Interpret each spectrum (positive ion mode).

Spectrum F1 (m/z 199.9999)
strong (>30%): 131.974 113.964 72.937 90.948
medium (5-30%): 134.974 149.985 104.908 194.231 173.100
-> Reads as inorganic or metal-containing ion. Confidence 0.65. RT 125 s. Energy setting: 40.

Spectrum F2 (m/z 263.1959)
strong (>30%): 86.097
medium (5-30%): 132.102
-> Ion formula probably C12H27N2O4+. Confidence 0.75. RT 153 s. Energy setting: 40.
Assigned peaks: 86.097 C5H12N+; 132.102 C6H14NO2+

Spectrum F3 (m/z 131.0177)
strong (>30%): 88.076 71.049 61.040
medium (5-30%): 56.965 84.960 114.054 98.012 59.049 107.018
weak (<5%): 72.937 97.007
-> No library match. Formula: undetermined. The spectrum may be mixed. RT 123 s. Energy setting: 40.

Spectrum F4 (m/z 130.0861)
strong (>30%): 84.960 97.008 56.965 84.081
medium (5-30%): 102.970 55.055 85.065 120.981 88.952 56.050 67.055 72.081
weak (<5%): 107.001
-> Composition C6H12NO2+; not identified further. Possibly formed in the source. Much of the strong signal is not assigned to this ion. The spectrum may be mixed. RT 184 s. Energy setting: 40.

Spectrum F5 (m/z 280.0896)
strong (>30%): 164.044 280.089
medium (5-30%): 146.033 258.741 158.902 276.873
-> Ion formula probably C10H15N3NaO5+. This scan alone may not settle the call. Confidence 0.89. RT 130 s. Energy setting: 40.
Assigned peaks: 146.033 C5H5N3NaO+; 164.044 C5H7N3NaO2+; 280.089 C10H15N3NaO5+ precursor

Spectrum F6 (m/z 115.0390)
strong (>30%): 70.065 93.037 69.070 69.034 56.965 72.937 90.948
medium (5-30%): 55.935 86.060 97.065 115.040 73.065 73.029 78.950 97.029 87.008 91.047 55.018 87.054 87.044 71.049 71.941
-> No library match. Formula: undetermined. Losses from the precursor: CH2O2 to 69.034. The spectrum may be mixed. RT 166 s. Energy setting: 40.

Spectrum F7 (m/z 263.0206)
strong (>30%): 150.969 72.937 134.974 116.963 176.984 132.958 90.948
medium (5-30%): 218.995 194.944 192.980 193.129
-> Reads as inorganic or metal-containing ion. Confidence 0.80. RT 129 s. Energy setting: 40.

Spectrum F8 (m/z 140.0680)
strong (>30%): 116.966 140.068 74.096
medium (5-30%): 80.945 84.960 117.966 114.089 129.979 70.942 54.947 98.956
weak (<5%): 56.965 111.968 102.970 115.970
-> Reads as inorganic or metal-containing ion. Confidence 0.80. The spectrum may be mixed. RT 160 s. Energy setting: 40.

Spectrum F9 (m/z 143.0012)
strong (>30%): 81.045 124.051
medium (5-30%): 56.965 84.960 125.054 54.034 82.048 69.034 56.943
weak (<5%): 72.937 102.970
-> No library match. Formula: undetermined. The spectrum may be mixed. RT 126 s. Energy setting: 40.

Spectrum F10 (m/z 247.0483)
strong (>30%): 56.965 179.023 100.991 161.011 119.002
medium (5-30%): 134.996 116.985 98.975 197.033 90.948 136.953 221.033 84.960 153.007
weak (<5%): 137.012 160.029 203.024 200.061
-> Reads as calcium adduct ion (CaC8H15O6+). Confidence 0.95. RT 129 s. Energy setting: 40.

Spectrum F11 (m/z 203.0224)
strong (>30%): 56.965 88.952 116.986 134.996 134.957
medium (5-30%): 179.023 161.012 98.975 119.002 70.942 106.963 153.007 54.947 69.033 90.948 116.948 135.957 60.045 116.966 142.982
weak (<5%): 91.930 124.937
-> Reads as inorganic or metal-containing ion. Confidence 0.65. The spectrum may be mixed. RT 127 s. Energy setting: 40.

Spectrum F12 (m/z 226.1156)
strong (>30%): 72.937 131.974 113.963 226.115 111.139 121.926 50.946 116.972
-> Composition C8H17N3NaO3+; not identified further. Another ion of the same compound would help confirm this. Much of the strong signal is not assigned to this ion. RT 229 s. Energy setting: 40.

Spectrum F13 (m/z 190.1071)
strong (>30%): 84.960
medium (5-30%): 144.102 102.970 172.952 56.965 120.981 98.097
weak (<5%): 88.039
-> Ion formula probably C8H16NO4+. Much of the strong signal is not assigned to this ion. RT 171 s. Energy setting: 40.

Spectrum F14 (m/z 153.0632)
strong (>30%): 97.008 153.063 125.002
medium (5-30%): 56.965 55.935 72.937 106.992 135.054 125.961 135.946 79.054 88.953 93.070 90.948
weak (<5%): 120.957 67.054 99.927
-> Composition C5H10N2NaO2+; not identified further. Another ion of the same compound would help confirm this. Much of the strong signal is not assigned to this ion. RT 124 s. Energy setting: 40.

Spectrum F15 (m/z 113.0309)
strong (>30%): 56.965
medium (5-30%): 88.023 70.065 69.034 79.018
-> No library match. Formula: undetermined. RT 124 s. Energy setting: 40.

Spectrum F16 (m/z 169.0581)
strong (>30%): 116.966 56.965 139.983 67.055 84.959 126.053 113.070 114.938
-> Composition C5H10N2NaO3+; not identified further. Another ion of the same compound would help confirm this. Much of the strong signal is not assigned to this ion. RT 144 s. Energy setting: 40.

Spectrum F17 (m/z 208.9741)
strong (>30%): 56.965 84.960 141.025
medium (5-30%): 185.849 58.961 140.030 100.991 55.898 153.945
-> Reads as inorganic or metal-containing ion. Confidence 0.65. RT 124 s. Energy setting: 40.

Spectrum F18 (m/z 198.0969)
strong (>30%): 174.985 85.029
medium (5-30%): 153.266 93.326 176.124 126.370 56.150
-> Ion formula probably C6H16NO6+. Much of the strong signal is not assigned to this ion. RT 158 s. Energy setting: 40.

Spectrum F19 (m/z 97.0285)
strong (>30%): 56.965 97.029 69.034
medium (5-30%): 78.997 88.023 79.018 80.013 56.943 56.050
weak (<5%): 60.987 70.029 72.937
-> Ion formula probably C5H5O2+. RT 154 s. Energy setting: 40.

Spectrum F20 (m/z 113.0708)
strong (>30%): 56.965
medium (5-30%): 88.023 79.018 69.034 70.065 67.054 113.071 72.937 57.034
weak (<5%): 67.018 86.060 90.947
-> Ion C5H9N2O+, likely [M+H]+ of C5H8N2O; structure open. Much of the strong signal is not assigned to this ion. The spectrum may be mixed. RT 126 s. Energy setting: 40.

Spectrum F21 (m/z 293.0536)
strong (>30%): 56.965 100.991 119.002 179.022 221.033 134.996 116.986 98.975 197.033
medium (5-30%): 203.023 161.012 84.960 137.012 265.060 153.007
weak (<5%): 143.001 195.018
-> Reads as calcium adduct ion (CaC9H17O8+). Confidence 0.77. RT 129 s. Energy setting: 40.

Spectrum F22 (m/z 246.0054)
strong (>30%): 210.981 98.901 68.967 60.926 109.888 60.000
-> Reads as inorganic or metal-containing ion. Confidence 0.65. RT 144 s. Energy setting: 40.

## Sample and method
Organism or sample type: Canis lupus familiaris
Acquired on: Thermo Q Exactive Orbitrap
Material: serum
Sample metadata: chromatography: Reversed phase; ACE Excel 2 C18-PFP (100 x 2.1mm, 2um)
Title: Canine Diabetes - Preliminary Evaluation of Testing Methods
